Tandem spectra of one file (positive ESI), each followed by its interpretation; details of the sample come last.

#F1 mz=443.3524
strong (>30%): 443.3512 [C29H47O3+ (precursor)]
medium (5-30%): 55.0545 [C4H7+] 69.0700 [C5H9+] 71.0857 [C5H11+] 81.0698 [C6H9+] 83.0854 [C6H11+] 95.0856 [C7H11+] 107.0858 [C8H11+] 109.1012 [C8H13+] 147.1165 [C11H15+] 165.0909 [C10H13O2+] 183.1171 [C14H15+] 407.3291
weak (<5%): 93.0698 [C7H9+] 119.0857 [C9H11+] 145.1013 [C11H13+] 239.1782 425.3371
-> C29H47O3+; most likely C29H46O3 as [M+H]+. No structure assigned. Estimated probability 0.82. RT 8.7 min.

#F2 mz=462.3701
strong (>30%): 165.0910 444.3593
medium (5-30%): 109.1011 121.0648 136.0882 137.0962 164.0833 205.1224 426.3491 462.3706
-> Ranked ion formulas (unconfirmed): C27H48N3O3+ (97% of fragment height); C25H53NO4P+ (97% of fragment height). If right, neutral C27H47N3O3, [M+H]+. If C27H48N3O3+: fragments: 444.3593 C27H46N3O2+, 426.3491 C27H44N3O+, 205.1224 C13H17O2+, 165.0910 C10H13O2+, 137.0962 C9H13O+, 121.0648 C8H9O+, 109.1011 C8H13+. Precursor loses H2O to 444.3593, 2 H2O to 426.3491. RT 8.7 min.

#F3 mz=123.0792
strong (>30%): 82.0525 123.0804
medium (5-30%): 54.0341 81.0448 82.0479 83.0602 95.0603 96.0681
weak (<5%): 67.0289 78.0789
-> Ion formula probably C8H11O+. RT 8.8 min.

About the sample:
Source: Mus musculus
MS platform: Q Exactive
Study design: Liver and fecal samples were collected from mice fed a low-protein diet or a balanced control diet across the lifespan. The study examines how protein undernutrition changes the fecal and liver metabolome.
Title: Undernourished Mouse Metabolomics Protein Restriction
